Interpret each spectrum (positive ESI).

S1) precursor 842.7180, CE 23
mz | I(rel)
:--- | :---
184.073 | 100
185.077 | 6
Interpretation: [M+H]+ of SM 44:2;O2, C49H97N2O6P. The selected precursor is its M+1 isotope peak. The spectrum may be mixed. Elutes at 8.7 min.

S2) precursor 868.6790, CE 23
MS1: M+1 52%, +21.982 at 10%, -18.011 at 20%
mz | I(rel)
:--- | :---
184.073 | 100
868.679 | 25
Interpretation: Likely the lipid PC 42:3 (C50H94NO8P, [M+H]+). Elutes at 8.7 min.
Peak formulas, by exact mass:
184.073: C5H15NO4P+
868.679: precursor

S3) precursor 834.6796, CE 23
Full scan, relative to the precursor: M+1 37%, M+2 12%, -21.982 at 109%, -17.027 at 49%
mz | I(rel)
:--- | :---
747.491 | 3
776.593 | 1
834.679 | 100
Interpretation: Best ion formula, uncertain: C48H93NNaO8+. This scan alone may not settle the call. Elutes at 8.6 min.

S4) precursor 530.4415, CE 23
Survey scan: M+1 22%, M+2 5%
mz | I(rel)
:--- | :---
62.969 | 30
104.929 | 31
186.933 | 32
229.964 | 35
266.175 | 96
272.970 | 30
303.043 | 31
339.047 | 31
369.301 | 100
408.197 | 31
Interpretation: Best ion formula, uncertain: C30H60NO6+. Some main peaks are unassigned, so the spectrum may be mixed. Elutes at 8.6 min.

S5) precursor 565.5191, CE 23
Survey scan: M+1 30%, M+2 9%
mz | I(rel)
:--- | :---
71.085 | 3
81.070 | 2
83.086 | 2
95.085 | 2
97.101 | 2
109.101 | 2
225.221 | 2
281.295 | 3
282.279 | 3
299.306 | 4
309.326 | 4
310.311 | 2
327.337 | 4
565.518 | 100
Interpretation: Ion formula C36H69O4+; adduct and structure open. This scan alone may not settle the call. Elutes at 8.8 min.

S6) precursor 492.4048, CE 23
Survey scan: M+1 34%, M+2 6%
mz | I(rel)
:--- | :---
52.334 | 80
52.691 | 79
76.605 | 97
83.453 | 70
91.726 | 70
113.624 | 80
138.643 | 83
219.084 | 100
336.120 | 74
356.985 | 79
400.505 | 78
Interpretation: Best ion formula, uncertain: C30H54NO4+. This scan alone may not settle the call. Some main peaks are unassigned, so the spectrum may be mixed. Elutes at 8.6 min.

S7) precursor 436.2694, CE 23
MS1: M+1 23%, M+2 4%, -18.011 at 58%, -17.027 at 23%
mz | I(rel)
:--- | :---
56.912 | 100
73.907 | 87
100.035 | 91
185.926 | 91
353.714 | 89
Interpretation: Best ion formula, uncertain: C24H38NO6+. Some main peaks are unassigned, so the spectrum may be mixed. Elutes at 8.6 min.

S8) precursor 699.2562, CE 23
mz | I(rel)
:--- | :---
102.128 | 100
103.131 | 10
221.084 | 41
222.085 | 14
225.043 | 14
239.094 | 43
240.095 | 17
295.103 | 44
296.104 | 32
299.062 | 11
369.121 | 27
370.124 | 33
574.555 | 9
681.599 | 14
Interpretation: No confident formula. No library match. The spectrum may be mixed. Elutes at 8.7 min.

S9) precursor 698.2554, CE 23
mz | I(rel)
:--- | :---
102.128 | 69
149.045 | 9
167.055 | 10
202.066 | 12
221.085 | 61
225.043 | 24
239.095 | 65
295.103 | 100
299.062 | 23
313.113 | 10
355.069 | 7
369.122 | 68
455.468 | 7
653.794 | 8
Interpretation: No confident formula. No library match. The spectrum may be mixed. Elutes at 8.7 min.

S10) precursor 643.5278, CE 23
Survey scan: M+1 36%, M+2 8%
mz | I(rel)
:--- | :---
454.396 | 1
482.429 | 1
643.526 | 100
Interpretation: Ion formula C39H72NaO5+; adduct and structure open. Another ion of the same compound would help confirm this. Elutes at 8.7 min.

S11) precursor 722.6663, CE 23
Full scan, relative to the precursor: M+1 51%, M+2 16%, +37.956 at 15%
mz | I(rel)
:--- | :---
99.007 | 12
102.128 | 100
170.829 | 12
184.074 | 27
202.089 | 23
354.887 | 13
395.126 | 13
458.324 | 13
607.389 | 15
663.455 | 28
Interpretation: Tentative formulas, best first: C45H88NO5+, score 0.47. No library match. Elutes at 8.7 min.

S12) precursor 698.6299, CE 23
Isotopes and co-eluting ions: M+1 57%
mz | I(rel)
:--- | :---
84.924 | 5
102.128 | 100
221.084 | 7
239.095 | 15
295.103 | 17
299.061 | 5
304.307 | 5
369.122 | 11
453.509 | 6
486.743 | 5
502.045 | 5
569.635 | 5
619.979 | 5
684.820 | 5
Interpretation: Best ion formula, uncertain: C42H84NO6+. This scan alone may not settle the call. Elutes at 8.5 min.
Peak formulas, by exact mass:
102.128: C6H16N+

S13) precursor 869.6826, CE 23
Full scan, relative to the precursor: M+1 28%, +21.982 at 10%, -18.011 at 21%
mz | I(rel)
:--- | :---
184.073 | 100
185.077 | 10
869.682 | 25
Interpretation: Likely the lipid PC 42:3 (C50H94NO8P, [M+H]+). The selected precursor is its M+1 isotope peak. Elutes at 8.7 min.

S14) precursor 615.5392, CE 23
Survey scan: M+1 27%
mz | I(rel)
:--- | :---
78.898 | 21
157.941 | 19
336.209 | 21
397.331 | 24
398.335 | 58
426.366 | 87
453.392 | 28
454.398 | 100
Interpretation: Ion formula C36H72NO6+; adduct and structure open. The selected precursor is its M+1 isotope peak. Elutes at 8.6 min.

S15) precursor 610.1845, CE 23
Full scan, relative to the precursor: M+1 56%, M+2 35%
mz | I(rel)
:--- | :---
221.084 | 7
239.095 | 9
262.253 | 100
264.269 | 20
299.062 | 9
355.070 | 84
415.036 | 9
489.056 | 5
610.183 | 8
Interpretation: Likely siloxane background ion. Elutes at 8.6 min.

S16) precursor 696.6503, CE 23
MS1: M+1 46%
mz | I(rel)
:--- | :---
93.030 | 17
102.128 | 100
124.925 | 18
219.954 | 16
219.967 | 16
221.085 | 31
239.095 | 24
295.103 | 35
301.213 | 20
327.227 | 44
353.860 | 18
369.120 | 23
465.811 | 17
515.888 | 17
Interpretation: Best ion formula, uncertain: C43H86NO5+. Some main peaks are unassigned, so the spectrum may be mixed. Elutes at 8.6 min.

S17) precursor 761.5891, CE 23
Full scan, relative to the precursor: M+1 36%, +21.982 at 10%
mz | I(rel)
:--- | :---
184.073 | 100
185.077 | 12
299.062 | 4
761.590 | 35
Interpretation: [M+H]+ of PC 34:1, C42H82NO8P. The selected precursor is its M+1 isotope peak. Elutes at 8.6 min.

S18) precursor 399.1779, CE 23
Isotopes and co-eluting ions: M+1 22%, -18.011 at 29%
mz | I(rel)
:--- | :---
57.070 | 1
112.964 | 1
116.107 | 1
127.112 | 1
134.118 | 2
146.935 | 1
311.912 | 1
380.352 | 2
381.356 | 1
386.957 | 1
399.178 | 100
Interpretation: No confident formula. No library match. Elutes at 8.8 min.

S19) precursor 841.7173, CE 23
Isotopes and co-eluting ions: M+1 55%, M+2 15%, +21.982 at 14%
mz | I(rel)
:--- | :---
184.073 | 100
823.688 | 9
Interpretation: Likely the lipid SM 44:2;O2 (C49H97N2O6P, [M+H]+). This scan alone may not settle the call. Elutes at 8.7 min.
Peak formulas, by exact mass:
184.073: C5H15NO4P+

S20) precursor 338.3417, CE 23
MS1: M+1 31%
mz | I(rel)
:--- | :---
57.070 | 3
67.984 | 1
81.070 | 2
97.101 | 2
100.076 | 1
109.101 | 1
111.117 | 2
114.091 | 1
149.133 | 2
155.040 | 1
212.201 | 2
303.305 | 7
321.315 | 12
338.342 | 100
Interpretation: Tentatively the lipid FA 22:1 amide (C22H43NO, [M+H]+). Elutes at 8.6 min.
Peak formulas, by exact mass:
57.070: C4H9+
81.070: C6H9+
97.101: C7H13+
100.076: C5H10NO+
109.101: C8H13+
111.117: C8H15+
114.091: C6H12NO+
149.133: C11H17+ loss of C11H27NO
212.201: C13H26NO+ loss of C9H18
303.305: C22H39+ loss of H2O + NH3
321.315: C22H41O+ loss of NH3
338.342: precursor

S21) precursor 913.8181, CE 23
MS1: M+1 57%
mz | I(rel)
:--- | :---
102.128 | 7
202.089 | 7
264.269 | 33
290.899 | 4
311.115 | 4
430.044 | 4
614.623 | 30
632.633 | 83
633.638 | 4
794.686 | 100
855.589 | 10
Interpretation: Best ion formula, uncertain: C54H109N2O8+. Elutes at 8.7 min.

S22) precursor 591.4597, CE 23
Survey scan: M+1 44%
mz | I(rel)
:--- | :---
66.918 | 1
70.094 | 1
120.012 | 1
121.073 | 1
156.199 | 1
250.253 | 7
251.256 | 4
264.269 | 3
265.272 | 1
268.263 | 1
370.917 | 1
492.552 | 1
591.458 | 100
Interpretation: Best ion formula, uncertain: C34H64NaO6+. This scan alone may not settle the call. Elutes at 8.6 min.

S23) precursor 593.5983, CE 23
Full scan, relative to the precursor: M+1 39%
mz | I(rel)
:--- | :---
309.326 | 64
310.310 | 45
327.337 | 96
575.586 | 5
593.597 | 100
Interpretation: [M+H]+ of C38H76N2O2; a weak lead is CCCCCCCCCCCCCCCCCC(=O)NCCNC(=O)CCCCCCCCCCCCCCCCC or something close to it. Likely class: Fatty Acyls. Elutes at 8.7 min.
Peak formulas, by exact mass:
309.326: C20H41N2+
310.310: C20H40NO+
327.337: C20H43N2O+
575.586: C38H75N2O+ loss of H2O
593.597: precursor
Candidates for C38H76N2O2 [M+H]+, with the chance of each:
67% CCCCCCCCCCCCCCCCCC(=O)NCCNC(=O)CCCCCCCCCCCCCCCCC
33% other

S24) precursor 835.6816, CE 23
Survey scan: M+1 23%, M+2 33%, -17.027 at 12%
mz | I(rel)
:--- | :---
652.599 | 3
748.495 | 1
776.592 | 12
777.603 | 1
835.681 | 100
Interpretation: Best ion formula, uncertain: C48H93NNaO8+. The selected precursor is its M+1 isotope peak. Elutes at 8.7 min.

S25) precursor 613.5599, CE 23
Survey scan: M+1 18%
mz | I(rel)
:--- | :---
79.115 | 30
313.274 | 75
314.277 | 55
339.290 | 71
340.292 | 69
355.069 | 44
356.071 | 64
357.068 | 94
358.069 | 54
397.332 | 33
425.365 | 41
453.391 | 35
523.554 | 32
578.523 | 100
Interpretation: Ion formula C37H74NO5+; adduct and structure open. The selected precursor is its M+1 isotope peak. Elutes at 8.5 min.

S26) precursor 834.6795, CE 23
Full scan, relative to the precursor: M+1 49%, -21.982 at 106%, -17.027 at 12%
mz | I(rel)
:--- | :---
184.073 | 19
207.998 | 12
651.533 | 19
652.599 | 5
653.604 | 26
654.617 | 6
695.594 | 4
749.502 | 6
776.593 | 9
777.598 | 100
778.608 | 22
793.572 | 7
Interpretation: Ion formula C48H93NNaO8+; adduct and structure open. Another ion of the same compound would help confirm this. Some main peaks are unassigned, so the spectrum may be mixed. Elutes at 8.7 min.

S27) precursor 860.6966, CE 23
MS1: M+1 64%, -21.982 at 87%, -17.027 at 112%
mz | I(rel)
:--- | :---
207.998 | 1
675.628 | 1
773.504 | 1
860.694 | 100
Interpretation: Ion formula C50H95NNaO8+; adduct and structure open. Likely class: Sphingolipids. Another ion of the same compound would help confirm this. Elutes at 8.7 min.
Peak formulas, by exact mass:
675.628: C44H83O4+ loss of C6H12NNaO4
860.694: precursor

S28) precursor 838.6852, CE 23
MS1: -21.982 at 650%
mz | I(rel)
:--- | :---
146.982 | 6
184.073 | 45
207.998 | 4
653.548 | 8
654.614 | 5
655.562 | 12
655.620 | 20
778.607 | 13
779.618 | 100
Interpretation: Likely the lipid SM 42:1;O2 (C47H95N2O6P, [M+Na]+). The selected precursor is its M+1 isotope peak. Elutes at 8.6 min.

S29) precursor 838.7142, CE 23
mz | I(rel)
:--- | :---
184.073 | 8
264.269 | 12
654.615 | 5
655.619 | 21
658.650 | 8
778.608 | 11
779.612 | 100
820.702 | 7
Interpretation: Ion formula C50H96NO8+; adduct and structure open. This scan alone may not settle the call. The spectrum may be mixed. Elutes at 8.7 min.

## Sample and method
Organism or sample type: Homo sapiens
Mass spectrometer: Thermo Orbitrap Exploris 240
Run details: material: cultured fibroblast cells; strain: HFF-hTERT fibroblasts; treatment: mock infection; time: 48 hours post infection; chromatography: Reversed phase; Phenomenex Kinetex C18 (100 x 2.1mm,2.6um)
Data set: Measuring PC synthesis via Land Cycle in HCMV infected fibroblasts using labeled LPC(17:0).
